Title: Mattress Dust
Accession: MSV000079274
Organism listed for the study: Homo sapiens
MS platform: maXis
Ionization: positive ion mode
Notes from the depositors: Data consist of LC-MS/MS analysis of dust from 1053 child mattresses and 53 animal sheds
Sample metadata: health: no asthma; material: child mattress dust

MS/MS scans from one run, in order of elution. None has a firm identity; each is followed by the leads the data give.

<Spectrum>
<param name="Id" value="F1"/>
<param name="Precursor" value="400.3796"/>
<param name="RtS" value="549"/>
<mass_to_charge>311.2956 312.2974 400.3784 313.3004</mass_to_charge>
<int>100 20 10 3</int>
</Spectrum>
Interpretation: [M]+ of C24H50NO3; a weak lead is 2-hydroxyethyl-dimethyl-(2-octadecanoyloxyethyl)azanium, CCCCCCCCCCCCCCCCCC(=O)OCC[N+](C)(C)CCO or something close to it.
Possible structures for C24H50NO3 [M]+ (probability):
- 0.59 2-hydroxyethyl-dimethyl-(2-octadecanoyloxyethyl)azanium, CCCCCCCCCCCCCCCCCC(=O)OCC[N+](C)(C)CCO
- 0.41 other
Peaks:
- 400.3784: C24H50NO3+ (precursor)
- 311.2956: C20H39O2+ loss of C4H11NO

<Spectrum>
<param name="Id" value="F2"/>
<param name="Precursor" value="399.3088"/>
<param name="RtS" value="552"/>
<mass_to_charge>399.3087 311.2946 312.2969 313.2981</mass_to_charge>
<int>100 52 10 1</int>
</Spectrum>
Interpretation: [M+Na]+ of C21H44O5; a weak lead is 2-[2-[2-(2-tridecan-7-yloxyethoxy)ethoxy]ethoxy]ethanol, CCCCCCC(CCCCCC)OCCOCCOCCOCCO or something close to it. Class: Organooxygen compounds. Another ion of the same compound would help confirm this.
Peaks:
- 399.3087: C21H44NaO5+ (precursor)
- 311.2946: C20H39O2+ loss of CH5NaO3

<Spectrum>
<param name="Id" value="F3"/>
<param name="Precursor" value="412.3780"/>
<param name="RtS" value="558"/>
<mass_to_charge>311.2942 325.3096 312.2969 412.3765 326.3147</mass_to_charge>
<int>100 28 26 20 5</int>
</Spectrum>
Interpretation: Tentative composition C25H50NO3+. Class: Fatty Acyls.
Peaks:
- 412.3765: C25H50NO3+ (precursor)
- 325.3096: C21H41O2+ loss of C4H9NO
- 311.2942: C20H39O2+ loss of C5H11NO

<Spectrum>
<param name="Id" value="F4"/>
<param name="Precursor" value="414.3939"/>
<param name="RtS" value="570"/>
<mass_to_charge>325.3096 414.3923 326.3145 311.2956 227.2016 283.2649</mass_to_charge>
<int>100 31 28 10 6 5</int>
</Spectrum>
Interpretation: C25H52NO3+; most likely C25H52NO3 as [M]+. No structure assigned.
Possible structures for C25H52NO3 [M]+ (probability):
- 0.11 CCCCCCCCCCCCCCCCCC(=O)OCCC[N+](C)(C)CCO (in silico)
- 0.89 other
Peaks:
- 414.3923: C25H52NO3+ (precursor)
- 325.3096: C21H41O2+ loss of C4H11NO
- 311.2956: C20H39O2+ loss of C5H13NO
- 283.2649: C18H35O2+ loss of C7H17NO
- 227.2016: C14H27O2+ loss of C11H25NO

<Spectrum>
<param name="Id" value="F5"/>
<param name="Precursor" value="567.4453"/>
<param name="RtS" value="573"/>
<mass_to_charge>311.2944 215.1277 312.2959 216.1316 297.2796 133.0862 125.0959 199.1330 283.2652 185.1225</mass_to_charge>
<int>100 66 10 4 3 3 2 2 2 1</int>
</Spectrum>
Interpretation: Tentative composition C30H63O9+. A better scan would help confirm this.
Possible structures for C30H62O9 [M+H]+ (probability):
- 0.31 CCCCCCCCCCCCCCOCCOCCOCCOCCOCCOCCOCCOCCO
- 0.69 other
Peaks:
- 311.2944: C20H39O2+
- 215.1277: C11H19O4+

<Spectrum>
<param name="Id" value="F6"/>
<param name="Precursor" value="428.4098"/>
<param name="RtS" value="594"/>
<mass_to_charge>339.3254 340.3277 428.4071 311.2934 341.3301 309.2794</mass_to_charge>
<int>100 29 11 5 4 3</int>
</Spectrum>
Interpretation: C26H54NO3+; most likely C26H54NO3 as [M]+. No structure assigned.
Possible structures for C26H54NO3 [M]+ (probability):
- 0.17 CCCCCCCCCCCCCCCCCCCC(=O)OCC[N+](C)(C)CCO (in silico)
- 0.83 other
Peaks:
- 428.4071: C26H54NO3+ (precursor)
- 339.3254: C22H43O2+ loss of C4H11NO
- 311.2934: C20H39O2+ loss of C6H15NO

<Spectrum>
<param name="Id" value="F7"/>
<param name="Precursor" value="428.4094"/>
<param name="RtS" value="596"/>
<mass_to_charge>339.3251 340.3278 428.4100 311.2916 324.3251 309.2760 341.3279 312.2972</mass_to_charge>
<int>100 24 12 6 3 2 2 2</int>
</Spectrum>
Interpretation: C26H54NO3+; most likely C26H54NO3 as [M]+. No structure assigned.
Possible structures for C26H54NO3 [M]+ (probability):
- 0.17 CCCCCCCCCCCCCCCCCCCC(=O)OCC[N+](C)(C)CCO (in silico)
- 0.83 other
Peaks:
- 428.4100: C26H54NO3+ (precursor)
- 339.3251: C22H43O2+ loss of C4H11NO
- 311.2916: C20H39O2+ loss of C6H15NO

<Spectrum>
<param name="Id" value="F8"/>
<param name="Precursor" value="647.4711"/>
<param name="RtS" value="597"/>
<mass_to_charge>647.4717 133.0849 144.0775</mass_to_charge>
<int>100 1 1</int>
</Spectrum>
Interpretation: C33H68NaO10+; most likely C33H68O10 as [M+Na]+. No structure assigned. A better scan would help confirm this.
Possible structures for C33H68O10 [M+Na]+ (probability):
- 0.17 CCCCCCCCCCCCCCCOCCOCCOCCOCCOCCOCCOCCOCCOCCO
- 0.07 CCCCCCCCCCCCOCC(C)OCC(C)OCC(C)OCCOCCOCCOCCOCCOCCO
- 0.06 CCCCCCCCCCCCCOCCOCCOCCOCCOCCOCCOCCOCCOCCOCC
- 0.70 other
Peaks:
- 647.4717: C33H68NaO10+ (precursor)
- 133.0849: C6H13O3+

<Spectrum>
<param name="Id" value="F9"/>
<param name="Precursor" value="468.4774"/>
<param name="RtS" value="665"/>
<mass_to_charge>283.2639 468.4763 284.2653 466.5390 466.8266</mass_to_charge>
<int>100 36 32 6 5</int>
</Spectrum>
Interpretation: Tentative composition C30H62NO2+.
Peaks:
- 468.4763: C30H62NO2+ (precursor)
- 283.2639: C18H35O2+ loss of C12H27N

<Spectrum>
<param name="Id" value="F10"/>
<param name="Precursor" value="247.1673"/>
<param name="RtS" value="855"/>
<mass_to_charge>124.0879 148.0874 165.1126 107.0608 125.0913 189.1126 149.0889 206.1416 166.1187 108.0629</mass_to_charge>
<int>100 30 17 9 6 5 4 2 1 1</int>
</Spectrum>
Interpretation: Tentative composition C12H19N6+.
Peaks:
- 189.1126: C10H13N4+ loss of C2H6N2
- 165.1126: C8H13N4+ loss of C4H6N2
- 148.0874: C8H10N3+ loss of C4H9N3
- 124.0879: C6H10N3+ loss of C6H9N3
- 107.0608: C6H7N2+ loss of C6H12N4
